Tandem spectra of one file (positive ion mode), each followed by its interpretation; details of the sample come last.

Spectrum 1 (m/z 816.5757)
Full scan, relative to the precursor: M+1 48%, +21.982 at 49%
184.0722:100[C5H15NO4P+] 816.5700:4[precursor]
What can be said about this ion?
Likely the lipid PC 36:3;O2 (C44H82NO10P, [M+H]+). It comes off at 7.2 min. Energy setting: 27.

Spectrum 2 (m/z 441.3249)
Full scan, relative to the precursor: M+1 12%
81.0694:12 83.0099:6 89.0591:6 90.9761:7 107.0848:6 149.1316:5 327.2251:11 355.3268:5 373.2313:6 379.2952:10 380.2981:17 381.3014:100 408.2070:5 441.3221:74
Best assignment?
Tentative composition C27H44NaO3+. The selected precursor is its M+2 isotope peak. It comes off at 7.2 min. Energy setting: 27.

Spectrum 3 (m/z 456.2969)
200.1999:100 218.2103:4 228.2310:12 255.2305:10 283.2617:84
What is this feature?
Candidate ion formulas, none certain: C24H42NO7+, score 0.29. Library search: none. The spectrum may be mixed. It comes off at 7.2 min. Energy setting: 27.

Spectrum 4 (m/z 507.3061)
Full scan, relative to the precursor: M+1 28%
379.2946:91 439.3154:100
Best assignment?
Candidate ion formulas, none certain: C27H43N2O7+, score 0.79. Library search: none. It comes off at 7.2 min. Energy setting: 27.

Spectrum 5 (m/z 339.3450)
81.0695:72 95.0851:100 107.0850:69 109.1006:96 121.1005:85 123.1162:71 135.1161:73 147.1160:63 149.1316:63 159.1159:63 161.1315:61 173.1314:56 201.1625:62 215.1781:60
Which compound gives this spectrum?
Composition C22H44NO+; not identified further. Class: Fatty Acyls. The selected precursor is its M+1 isotope peak. The spectrum may be mixed. It comes off at 7.2 min. Energy setting: 27.

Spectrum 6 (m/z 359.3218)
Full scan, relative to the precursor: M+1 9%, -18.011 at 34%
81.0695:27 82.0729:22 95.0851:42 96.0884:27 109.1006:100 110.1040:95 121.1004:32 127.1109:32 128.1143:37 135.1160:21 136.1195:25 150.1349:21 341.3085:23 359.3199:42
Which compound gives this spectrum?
Tentative composition C25H41O+. The selected precursor is its M+2 isotope peak. It comes off at 7.2 min. Energy setting: 27.

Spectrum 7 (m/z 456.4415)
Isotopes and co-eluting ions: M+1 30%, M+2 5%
200.1997:38[C12H26NO+] 218.2101:1 228.2308:4[C14H30NO+] 255.2303:3[C16H31O2+] 283.2614:31[C18H35O2+] 456.4384:100[precursor]
Identity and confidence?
Tentative composition C28H58NO3+. This scan alone may not settle the call. It comes off at 7.2 min. Energy setting: 27.

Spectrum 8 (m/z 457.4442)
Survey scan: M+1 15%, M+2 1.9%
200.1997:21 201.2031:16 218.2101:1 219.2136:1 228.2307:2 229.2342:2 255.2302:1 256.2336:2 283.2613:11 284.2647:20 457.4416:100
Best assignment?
Tentative composition C28H58NO3+. The selected precursor is its M+1 isotope peak. It comes off at 7.2 min. Energy setting: 27.

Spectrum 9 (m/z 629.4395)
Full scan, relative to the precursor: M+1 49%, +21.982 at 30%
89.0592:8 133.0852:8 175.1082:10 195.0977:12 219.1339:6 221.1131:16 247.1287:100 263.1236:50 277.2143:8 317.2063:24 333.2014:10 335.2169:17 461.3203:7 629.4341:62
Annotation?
Low-mass fragments fit 133.0852 C6H13O3+, 89.0592 C4H9O2+. No formula scored well. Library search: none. It comes off at 7.2 min. Energy setting: 27.

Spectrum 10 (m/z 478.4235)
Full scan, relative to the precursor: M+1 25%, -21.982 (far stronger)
200.1995:63[C12H26NO+] 228.2306:5[C14H30NO+] 337.2718:2 478.4198:100[precursor]
Annotation?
Tentative composition C28H57NNaO3+. This ion alone may not settle the call. It comes off at 7.2 min. Energy setting: 27.

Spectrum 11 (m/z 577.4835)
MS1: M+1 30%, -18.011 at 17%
81.0695:58[C6H9+] 89.0594:36 95.0851:80[C7H11+] 107.0851:19[C8H11+] 109.1007:58[C8H13+] 123.1163:29[C9H15+] 133.0854:24 133.1007:23[C10H13+] 135.1164:23[C10H15+] 137.1319:18[C10H17+] 163.1475:19[C12H19+] 173.1318:21[C13H17+] 279.2299:100[C18H31O2+] 577.4781:43[precursor]
Which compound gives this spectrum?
Tentative composition C36H65O5+. It comes off at 7.2 min. Energy setting: 27.

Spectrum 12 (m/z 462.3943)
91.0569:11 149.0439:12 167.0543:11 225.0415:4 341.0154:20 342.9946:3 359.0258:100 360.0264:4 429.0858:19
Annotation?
Reads as siloxane background ion. The spectrum may be mixed. It comes off at 7.2 min. Energy setting: 27.

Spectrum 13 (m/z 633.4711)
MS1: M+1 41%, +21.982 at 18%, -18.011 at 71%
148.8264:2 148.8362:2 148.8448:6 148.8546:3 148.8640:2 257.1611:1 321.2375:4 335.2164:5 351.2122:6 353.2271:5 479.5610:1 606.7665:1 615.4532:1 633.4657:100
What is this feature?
Tentative composition C36H66NaO7+. This scan alone may not settle the call. It comes off at 7.2 min. Energy setting: 27.

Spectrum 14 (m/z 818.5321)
86.0960:6[C5H12N+] 184.0720:100 185.0756:18 186.0764:7 635.4600:42 759.4520:9[C41H69NaO9P+]
What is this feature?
Tentative composition C44H78NNaO9P+. The spectrum may be mixed. It comes off at 7.3 min. Energy setting: 27.

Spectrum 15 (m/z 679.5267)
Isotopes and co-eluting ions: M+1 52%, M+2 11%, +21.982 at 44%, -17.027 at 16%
83.0598:6[C4H7N2+] 84.0440:11[C4H6NO+] 101.0703:9[C4H9N2O+] 102.0544:7[C4H8NO2+] 129.0650:67[C5H9N2O2+] 130.0491:100[C5H8NO3+] 147.0755:51[C5H11N2O3+] 184.0720:5 237.2196:14[C16H29O+] 254.2460:11[C16H32NO+] 279.2299:12[C18H31O2+] 365.2773:8[C21H37N2O3+] 366.2619:8[C21H36NO4+] 383.2880:21[C21H39N2O4+]
Best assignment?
Tentative composition C39H71N2O7+. This ion alone may not settle the call. It comes off at 7.3 min. Energy setting: 27.

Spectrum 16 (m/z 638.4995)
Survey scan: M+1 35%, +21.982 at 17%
81.0694:19[C6H9+] 89.0591:25 93.0692:16[C7H9+] 97.1005:19[C7H13+] 99.0797:25[C6H11O+] 107.0850:19[C8H11+] 125.0954:38[C8H13O+] 133.0849:21 135.1157:19[C10H15+] 149.1314:21[C11H17+] 151.1104:22[C10H15O+] 161.1311:24[C12H17+] 189.1106:17[C9H17O4+] 277.2144:100[C18H29O2+]
What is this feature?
Likely formula C37H64O7 ([M+NH4]+, ion C37H68NO7+). It comes off at 7.3 min. Energy setting: 27.
Ranked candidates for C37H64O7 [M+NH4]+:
  CCCCCC1OC1CC=CCCCCCCCC(=O)OCOC(=O)CCCCCCCC1OC1CC1OC1CCCCC (in silico), p=0.13
  CCCCCC=CCC1OC1CCCCCCCC(=O)OCOC(=O)CCCCCCCC1OC1CC1OC1CCCCC (in silico), p=0.05
  none of these, p=0.82

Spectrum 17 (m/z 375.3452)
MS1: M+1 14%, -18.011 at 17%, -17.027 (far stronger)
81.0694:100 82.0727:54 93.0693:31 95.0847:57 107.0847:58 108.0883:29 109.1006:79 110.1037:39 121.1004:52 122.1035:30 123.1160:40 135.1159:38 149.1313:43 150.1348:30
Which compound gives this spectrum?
Composition C25H44NO+; not identified further. The selected precursor is its M+1 isotope peak. It comes off at 7.3 min. Energy setting: 27.

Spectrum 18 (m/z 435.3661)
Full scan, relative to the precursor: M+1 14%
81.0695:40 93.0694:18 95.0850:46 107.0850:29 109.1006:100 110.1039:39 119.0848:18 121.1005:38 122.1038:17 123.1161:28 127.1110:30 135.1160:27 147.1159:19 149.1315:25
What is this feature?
Likely formula C27H44O3 ([M+NH4]+, ion C27H48NO3+). The selected precursor is its M+1 isotope peak. It comes off at 7.3 min. Energy setting: 27.

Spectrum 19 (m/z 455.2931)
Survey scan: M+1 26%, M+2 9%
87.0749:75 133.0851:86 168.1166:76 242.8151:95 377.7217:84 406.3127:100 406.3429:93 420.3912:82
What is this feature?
Composition C27H44KO3+; not identified further. This ion alone may not settle the call. It comes off at 7.3 min. Energy setting: 27.

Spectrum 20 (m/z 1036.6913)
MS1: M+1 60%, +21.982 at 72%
86.0960:45[C5H12N+] 199.1792:25[C11H23N2O+] 227.1738:58[C12H23N2O2+] 328.1841:32[C15H26N3O5+] 342.1999:28[C16H28N3O5+] 352.2456:51[C20H34NO4+] 370.2561:47[C20H36NO5+] 395.2625:25 441.2680:79 465.3291:45[C26H45N2O5+] 483.3397:67[C26H47N2O6+] 578.4131:25 596.4227:48[C32H58N3O7+] 685.4450:100
Annotation?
Likely formula C53H93N7O13 ([M+H]+, ion C53H94N7O13+). It comes off at 7.3 min. Energy setting: 27.
Ranked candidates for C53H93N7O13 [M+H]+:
  Surfactin C, CC(C)CCCCCCCCCC1CC(O)=NC(CCC(=O)O)C(O)=NC(CC(C)C)C(O)=NC(CC(C)C)C(O)=NC(C(C)C)C(O)=NC(CC(=O)O)C(O)=NC(CC(C)C)C(O)=NC(CC(C)C)C(=O)O1, p=0.11
  CCCCCCCCCCCCC1CC(=O)NC(CCC(=O)O)C(=O)NC(CC(C)C)C(=O)NC(CC(C)C)C(=O)NC(C(C)C)C(=O)NC(CC(=O)O)C(=O)NC(CC(C)C)C(=O)NC(CC(C)C)C(=O)O1, p=0.11
  CCC(C)CCCCCCCCC1CC(O)=NC(CCC(=O)O)C(O)=NC(CC(C)C)C(O)=NC(CC(C)C)C(O)=NC(C(C)C)C(O)=NC(CC(=O)O)C(O)=NC(CC(C)C)C(O)=NC(CC(C)C)C(=O)O1, p=0.06
  CC(C)CCCCCCCCCCC1OC(=O)C(CC(C)C)NC(=O)C(CC(C)C)NC(=O)C(CC(=O)O)NC(=O)C(C(C)C)NC(=O)C(CC(C)C)NC(=O)C(CC(C)C)NC(=O)C(CCC(=O)O)NC1=O, p=0.04
  none of these, p=0.68

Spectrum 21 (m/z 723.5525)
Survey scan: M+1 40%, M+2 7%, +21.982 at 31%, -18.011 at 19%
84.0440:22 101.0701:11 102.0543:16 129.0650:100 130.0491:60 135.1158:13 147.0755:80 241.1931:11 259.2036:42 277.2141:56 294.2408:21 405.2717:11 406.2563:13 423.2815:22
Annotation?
Low-mass fragments fit 147.0755 C5H11N2O3+, 135.1158 C10H15+, 130.0491 C5H8NO3+, 129.0650 C5H9N2O2+, 102.0543 C4H8NO2+, 101.0701 C4H9N2O+, 84.0440 C4H6NO+. Often a marker: 84.0440 (glutamate or glutamine fragment); isomers are possible. No formula scored well. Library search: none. It comes off at 7.3 min. Energy setting: 27.

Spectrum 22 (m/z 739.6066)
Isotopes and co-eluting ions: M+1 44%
381.2950:100[C21H42NaO4+]
What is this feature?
Tentative composition C42H84NaO8+. This scan alone may not settle the call. It comes off at 7.3 min. Energy setting: 27.

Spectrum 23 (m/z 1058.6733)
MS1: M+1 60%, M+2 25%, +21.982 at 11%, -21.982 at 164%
150.0504:1[C3H8N3O4+] 172.1351:1 191.8892:1 277.0791:1[C12H10N6NaO+] 384.8037:1 409.0511:2 478.8702:1 479.7082:1 707.4278:4 814.4925:3[C43H68N5O10+] 1058.6654:100[precursor]
Annotation?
Likely formula C53H93N7O13 ([M+Na]+, ion C53H93N7NaO13+). Class: Peptidomimetics. It comes off at 7.3 min. Energy setting: 27.
Ranked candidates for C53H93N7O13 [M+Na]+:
  Surfactin C, CC(C)CCCCCCCCCC1CC(O)=NC(CCC(=O)O)C(O)=NC(CC(C)C)C(O)=NC(CC(C)C)C(O)=NC(C(C)C)C(O)=NC(CC(=O)O)C(O)=NC(CC(C)C)C(O)=NC(CC(C)C)C(=O)O1, p=0.15
  Pumilacidin B, CC(C)CCCCCCCCCC1CC(=O)NC(CCC(=O)O)C(=O)NC(CC(C)C)C(=O)NC(CC(C)C)C(=O)NC(CC(C)C)C(=O)NC(CC(=O)O)C(=O)NC(CC(C)C)C(=O)NC(C(C)C)C(=O)O1, p=0.05
  none of these, p=0.80

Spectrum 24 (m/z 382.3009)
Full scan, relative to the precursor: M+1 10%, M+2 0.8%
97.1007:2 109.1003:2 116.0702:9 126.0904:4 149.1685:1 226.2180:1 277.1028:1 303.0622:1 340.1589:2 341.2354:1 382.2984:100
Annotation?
Low-mass fragments fit 126.0904 C7H12NO+, 116.0702 C5H10NO2+, 109.1003 C8H13+, 97.1007 C7H13+. No formula scored well. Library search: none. It comes off at 7.3 min. Energy setting: 27.

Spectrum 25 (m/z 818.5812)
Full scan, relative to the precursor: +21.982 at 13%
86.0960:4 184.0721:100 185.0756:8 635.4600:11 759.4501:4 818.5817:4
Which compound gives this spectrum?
Likely the lipid PC 36:3;O2 (C44H82NO10P, [M+H]+). The selected precursor is its M+2 isotope peak. It comes off at 7.3 min. Energy setting: 27.

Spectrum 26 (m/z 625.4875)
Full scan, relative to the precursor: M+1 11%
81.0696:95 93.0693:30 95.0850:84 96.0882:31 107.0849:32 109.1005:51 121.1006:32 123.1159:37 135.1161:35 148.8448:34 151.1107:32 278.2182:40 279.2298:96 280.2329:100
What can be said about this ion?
Low-mass fragments fit 151.1107 C10H15O+, 135.1161 C10H15+, 123.1159 C9H15+, 121.1006 C9H13+, 109.1005 C8H13+, 107.0849 C8H11+, 95.0850 C7H11+, 93.0693 C7H9+, 81.0696 C6H9+. No formula scored well. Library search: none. It comes off at 7.3 min. Energy setting: 27.

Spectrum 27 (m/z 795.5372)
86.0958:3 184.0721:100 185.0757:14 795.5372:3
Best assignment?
Likely the lipid PC 36:6;O (C44H76NO9P, [M+H]+). The selected precursor is its M+1 isotope peak. It comes off at 7.4 min. Energy setting: 27.

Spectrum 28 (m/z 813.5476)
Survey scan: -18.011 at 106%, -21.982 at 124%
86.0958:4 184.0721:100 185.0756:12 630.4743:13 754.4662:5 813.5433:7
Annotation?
Composition C44H79NO10P+; not identified further. Class: Glycerophospholipids. The selected precursor is its M+1 isotope peak. It comes off at 7.4 min. Energy setting: 27.

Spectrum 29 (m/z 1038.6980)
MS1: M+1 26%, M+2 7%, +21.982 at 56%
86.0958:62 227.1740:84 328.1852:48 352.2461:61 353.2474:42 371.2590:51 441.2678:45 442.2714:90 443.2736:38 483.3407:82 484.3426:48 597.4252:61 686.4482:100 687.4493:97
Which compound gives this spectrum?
Tentatively [Ile7]-surfactin, CCC(C)C1NC(=O)C(CC(C)C)NC(=O)C(CC(=O)O)NC(=O)C(C(C)C)NC(=O)C(CC(C)C)NC(=O)C(CC(C)C)NC(=O)C(CCC(=O)O)NC(=O)CC(CCCCCCCCCC(C)C)OC1=O or a related isomer (C53H93N7O13, [M+H]+). The selected precursor is its M+2 isotope peak. It comes off at 7.4 min. Energy setting: 27.

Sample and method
Organism: Helicoverpa armigera
MS platform: Thermo Fusion Tribrid Orbitrap
Material: whole larvae
Time: early response (0.5-6 h)
Treatment: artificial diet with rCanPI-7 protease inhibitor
Medium: artificial diet
Method: positive mode
Sample: sample source: Early
Data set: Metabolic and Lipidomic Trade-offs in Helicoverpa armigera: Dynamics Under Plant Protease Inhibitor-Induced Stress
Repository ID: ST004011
